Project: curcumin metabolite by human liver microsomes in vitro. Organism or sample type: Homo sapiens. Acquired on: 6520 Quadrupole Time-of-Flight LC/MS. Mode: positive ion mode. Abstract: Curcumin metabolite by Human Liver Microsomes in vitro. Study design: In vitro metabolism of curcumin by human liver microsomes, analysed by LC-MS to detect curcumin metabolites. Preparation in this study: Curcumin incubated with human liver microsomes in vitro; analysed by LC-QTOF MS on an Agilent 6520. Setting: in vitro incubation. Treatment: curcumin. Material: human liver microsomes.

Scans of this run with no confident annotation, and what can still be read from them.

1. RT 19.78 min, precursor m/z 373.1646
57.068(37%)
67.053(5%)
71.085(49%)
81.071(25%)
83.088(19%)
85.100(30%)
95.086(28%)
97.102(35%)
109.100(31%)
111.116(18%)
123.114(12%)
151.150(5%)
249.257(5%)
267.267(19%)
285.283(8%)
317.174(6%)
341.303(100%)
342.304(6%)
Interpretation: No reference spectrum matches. No confident formula. Fragments with one fitting formula: 111.116 C8H15+, 109.100 C8H13+, 97.102 C7H13+, 95.086 C7H11+, 85.100 C6H13+, 71.085 C5H11+.

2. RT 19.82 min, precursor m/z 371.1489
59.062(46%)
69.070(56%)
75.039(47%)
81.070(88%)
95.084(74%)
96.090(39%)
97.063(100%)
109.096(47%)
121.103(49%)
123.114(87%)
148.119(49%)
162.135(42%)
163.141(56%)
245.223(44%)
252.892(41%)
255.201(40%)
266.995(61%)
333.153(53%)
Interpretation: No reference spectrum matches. No confident formula. Fragments with one fitting formula: 81.070 C6H9+, 69.070 C5H9+.

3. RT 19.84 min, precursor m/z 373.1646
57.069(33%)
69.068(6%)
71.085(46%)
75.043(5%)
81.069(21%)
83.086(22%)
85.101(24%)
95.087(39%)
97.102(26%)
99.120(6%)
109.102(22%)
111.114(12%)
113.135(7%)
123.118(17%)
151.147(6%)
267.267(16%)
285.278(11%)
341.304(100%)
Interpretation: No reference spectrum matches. No confident formula. Fragments with one fitting formula: 151.147 C11H19+, 97.102 C7H13+, 85.101 C6H13+, 83.086 C6H11+, 81.069 C6H9+, 75.043 C3H7O2+, 71.085 C5H11+, 57.069 C4H9+.

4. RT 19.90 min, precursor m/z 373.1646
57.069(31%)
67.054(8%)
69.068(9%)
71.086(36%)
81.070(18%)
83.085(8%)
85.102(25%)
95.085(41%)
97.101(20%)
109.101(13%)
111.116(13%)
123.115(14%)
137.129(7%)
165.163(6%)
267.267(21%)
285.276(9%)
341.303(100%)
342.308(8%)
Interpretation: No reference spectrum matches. No confident formula. Fragments with one fitting formula: 165.163 C12H21+, 111.116 C8H15+, 109.101 C8H13+, 97.101 C7H13+, 95.085 C7H11+, 83.085 C6H11+, 81.070 C6H9+, 71.086 C5H11+, 67.054 C5H7+.

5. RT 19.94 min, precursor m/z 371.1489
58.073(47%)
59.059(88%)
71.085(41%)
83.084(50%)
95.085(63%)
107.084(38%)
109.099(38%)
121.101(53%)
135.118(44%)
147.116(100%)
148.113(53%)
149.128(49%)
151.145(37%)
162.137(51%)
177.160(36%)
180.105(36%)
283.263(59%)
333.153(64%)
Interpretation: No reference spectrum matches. No confident formula. Fragments with one fitting formula: 149.128 C6H17N2O2+, 148.113 C10H14N+, 147.116 C11H15+, 121.101 C9H13+, 95.085 C7H11+, 71.085 C5H11+.

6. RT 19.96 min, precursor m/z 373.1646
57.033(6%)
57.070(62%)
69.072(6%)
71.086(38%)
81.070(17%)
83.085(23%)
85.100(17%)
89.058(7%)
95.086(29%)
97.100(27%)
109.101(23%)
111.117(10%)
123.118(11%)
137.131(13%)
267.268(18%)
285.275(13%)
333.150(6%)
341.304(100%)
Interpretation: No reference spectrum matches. No confident formula. Fragments with one fitting formula: 111.117 C8H15+, 109.101 C8H13+, 97.100 C7H13+, 95.086 C7H11+, 85.100 C6H13+, 83.085 C6H11+, 81.070 C6H9+, 71.086 C5H11+, 57.070 C4H9+, 57.033 C3H5O+.

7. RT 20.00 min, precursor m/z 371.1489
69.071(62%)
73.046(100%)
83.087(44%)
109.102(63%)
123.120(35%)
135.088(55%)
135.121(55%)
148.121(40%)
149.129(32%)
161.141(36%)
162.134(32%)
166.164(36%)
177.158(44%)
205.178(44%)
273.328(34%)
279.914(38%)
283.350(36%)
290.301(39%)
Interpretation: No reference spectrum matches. No confident formula. Fragments with one fitting formula: 109.102 C8H13+, 69.071 C5H9+.

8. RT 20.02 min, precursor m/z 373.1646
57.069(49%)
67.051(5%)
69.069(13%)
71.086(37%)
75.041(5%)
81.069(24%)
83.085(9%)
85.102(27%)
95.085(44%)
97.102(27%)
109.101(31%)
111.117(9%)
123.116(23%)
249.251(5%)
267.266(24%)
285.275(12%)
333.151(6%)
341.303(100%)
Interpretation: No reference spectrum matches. No confident formula. Fragments with one fitting formula: 123.116 C9H15+, 111.117 C8H15+, 109.101 C8H13+, 97.102 C7H13+, 95.085 C7H11+, 85.102 C6H13+, 83.085 C6H11+, 71.086 C5H11+, 69.069 C5H9+, 57.069 C4H9+.

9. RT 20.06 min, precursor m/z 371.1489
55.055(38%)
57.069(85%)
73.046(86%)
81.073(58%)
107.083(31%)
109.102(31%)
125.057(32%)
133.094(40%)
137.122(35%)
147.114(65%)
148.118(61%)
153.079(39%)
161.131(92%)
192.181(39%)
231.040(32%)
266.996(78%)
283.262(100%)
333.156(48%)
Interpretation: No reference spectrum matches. No confident formula. Fragments with one fitting formula: 161.131 C12H17+, 57.069 C4H9+, 55.055 C4H7+.

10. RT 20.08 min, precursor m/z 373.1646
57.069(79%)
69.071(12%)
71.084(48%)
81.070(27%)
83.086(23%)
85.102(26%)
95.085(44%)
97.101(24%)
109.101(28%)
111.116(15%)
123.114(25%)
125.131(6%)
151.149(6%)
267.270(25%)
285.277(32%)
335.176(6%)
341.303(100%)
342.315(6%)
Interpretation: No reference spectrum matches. No confident formula. Fragments with one fitting formula: 125.131 C9H17+, 111.116 C8H15+, 109.101 C8H13+, 97.101 C7H13+, 95.085 C7H11+, 85.102 C6H13+, 83.086 C6H11+, 81.070 C6H9+, 71.084 C5H11+, 57.069 C4H9+.

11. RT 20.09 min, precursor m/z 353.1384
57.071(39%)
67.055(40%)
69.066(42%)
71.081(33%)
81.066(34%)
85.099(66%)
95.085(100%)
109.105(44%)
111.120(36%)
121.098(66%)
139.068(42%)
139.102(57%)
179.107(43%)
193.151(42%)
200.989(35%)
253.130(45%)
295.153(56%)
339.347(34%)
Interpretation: Ion formula probably C21H21O5+. Much of the strong signal is not assigned to this ion.

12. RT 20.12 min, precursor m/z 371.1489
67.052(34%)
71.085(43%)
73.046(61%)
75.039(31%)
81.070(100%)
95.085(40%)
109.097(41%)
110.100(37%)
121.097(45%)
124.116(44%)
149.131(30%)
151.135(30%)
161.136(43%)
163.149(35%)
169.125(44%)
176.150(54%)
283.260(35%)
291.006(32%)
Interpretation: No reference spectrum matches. No confident formula. Fragments with one fitting formula: 95.085 C7H11+, 81.070 C6H9+, 71.085 C5H11+.

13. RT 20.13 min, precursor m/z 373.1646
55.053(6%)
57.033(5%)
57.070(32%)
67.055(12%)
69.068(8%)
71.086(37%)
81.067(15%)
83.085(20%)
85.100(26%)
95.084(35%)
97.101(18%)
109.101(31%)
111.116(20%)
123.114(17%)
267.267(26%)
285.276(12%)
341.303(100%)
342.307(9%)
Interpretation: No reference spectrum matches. No confident formula. Fragments with one fitting formula: 111.116 C8H15+, 109.101 C8H13+, 97.101 C7H13+, 85.100 C6H13+, 83.085 C6H11+, 71.086 C5H11+, 57.070 C4H9+, 55.053 C4H7+.

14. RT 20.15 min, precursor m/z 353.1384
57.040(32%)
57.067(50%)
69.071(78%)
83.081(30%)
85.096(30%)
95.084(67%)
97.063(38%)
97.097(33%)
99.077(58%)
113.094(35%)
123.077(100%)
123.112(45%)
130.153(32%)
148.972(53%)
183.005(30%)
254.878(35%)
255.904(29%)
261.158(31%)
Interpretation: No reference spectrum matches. No confident formula. Fragments with one fitting formula: 69.071 C5H9+.

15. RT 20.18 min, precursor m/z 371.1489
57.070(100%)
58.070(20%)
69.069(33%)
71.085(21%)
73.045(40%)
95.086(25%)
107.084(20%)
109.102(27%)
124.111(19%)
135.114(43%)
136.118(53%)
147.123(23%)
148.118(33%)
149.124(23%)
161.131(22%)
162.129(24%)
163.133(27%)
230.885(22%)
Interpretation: Ion formula probably C21H23O6+. Much of the strong signal is not assigned to this ion.

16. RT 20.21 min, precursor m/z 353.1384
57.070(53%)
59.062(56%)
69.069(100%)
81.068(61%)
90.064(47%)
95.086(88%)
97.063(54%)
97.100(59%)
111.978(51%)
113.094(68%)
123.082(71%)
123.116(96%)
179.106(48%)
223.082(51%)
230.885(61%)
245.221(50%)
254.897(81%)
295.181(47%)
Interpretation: Ion formula probably C21H21O5+. Much of the strong signal is not assigned to this ion.

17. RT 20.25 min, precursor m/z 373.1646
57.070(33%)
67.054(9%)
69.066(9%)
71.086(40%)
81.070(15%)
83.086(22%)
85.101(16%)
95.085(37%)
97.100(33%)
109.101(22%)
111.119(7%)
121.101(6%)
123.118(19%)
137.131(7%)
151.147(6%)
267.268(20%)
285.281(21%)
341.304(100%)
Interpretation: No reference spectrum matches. No confident formula. Fragments with one fitting formula: 151.147 C11H19+, 121.101 C9H13+, 109.101 C8H13+, 95.085 C7H11+, 85.101 C6H13+, 83.086 C6H11+, 81.070 C6H9+, 71.086 C5H11+, 67.054 C5H7+, 57.070 C4H9+.

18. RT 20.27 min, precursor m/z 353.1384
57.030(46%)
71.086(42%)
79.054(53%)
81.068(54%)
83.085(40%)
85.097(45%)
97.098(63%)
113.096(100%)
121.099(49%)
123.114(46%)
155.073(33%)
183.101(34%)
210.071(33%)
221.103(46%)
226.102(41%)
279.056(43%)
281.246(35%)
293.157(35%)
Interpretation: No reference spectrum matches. No confident formula. Fragments with one fitting formula: 83.085 C6H11+, 79.054 C6H7+, 71.086 C5H11+.

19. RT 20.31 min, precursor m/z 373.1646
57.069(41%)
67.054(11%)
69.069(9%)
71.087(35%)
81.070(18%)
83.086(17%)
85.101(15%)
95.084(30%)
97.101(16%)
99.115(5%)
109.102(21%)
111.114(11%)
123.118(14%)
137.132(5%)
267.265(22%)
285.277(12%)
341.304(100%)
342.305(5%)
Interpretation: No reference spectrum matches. No confident formula. Fragments with one fitting formula: 97.101 C7H13+, 85.101 C6H13+, 83.086 C6H11+, 81.070 C6H9+, 69.069 C5H9+, 67.054 C5H7+, 57.069 C4H9+.

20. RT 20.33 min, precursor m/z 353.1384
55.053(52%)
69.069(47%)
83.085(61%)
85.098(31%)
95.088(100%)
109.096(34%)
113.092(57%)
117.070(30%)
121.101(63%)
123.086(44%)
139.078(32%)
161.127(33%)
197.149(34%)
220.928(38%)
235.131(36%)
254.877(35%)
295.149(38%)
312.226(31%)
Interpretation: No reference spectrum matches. No confident formula. Fragments with one fitting formula: 121.101 C9H13+, 117.070 C9H9+, 83.085 C6H11+, 69.069 C5H9+.

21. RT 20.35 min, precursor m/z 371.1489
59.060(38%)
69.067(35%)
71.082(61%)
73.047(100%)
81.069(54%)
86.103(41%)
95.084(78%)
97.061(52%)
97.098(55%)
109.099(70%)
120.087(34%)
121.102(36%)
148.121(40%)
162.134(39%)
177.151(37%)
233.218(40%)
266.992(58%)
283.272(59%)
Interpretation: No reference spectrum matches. No confident formula. Fragments with one fitting formula: 81.069 C6H9+, 59.060 C2H7N2+.

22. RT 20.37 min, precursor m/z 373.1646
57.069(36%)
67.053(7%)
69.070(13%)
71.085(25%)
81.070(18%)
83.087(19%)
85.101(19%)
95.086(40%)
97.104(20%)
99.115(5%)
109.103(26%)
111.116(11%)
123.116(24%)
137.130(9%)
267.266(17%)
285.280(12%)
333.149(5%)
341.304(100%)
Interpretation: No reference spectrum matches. No confident formula. Fragments with one fitting formula: 123.116 C9H15+, 111.116 C8H15+, 95.086 C7H11+, 85.101 C6H13+, 81.070 C6H9+, 71.085 C5H11+, 69.070 C5H9+, 67.053 C5H7+, 57.069 C4H9+.

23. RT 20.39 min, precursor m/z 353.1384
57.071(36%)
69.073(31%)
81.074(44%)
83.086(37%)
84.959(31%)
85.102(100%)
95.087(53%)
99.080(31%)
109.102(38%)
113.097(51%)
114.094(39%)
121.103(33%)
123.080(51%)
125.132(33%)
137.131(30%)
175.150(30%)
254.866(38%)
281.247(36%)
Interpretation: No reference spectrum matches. No confident formula. Fragments with one fitting formula: 125.132 C9H17+, 109.102 C8H13+, 83.086 C6H11+, 57.071 C4H9+.

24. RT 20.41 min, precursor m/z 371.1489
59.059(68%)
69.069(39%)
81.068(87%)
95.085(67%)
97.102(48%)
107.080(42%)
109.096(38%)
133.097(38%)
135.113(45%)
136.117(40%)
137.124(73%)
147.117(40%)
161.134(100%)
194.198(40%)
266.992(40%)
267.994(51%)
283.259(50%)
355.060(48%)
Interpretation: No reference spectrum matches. No confident formula. Fragments with one fitting formula: 147.117 C11H15+, 107.080 C3H11N2O2+, 95.085 C7H11+, 69.069 C5H9+.

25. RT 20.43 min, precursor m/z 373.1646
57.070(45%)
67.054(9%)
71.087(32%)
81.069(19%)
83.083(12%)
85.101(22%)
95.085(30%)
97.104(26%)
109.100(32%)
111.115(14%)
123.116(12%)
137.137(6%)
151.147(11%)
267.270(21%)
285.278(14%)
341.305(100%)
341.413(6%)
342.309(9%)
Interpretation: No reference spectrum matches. No confident formula. Fragments with one fitting formula: 151.147 C11H19+, 123.116 C9H15+, 109.100 C8H13+, 95.085 C7H11+, 85.101 C6H13+, 81.069 C6H9+, 67.054 C5H7+, 57.070 C4H9+.
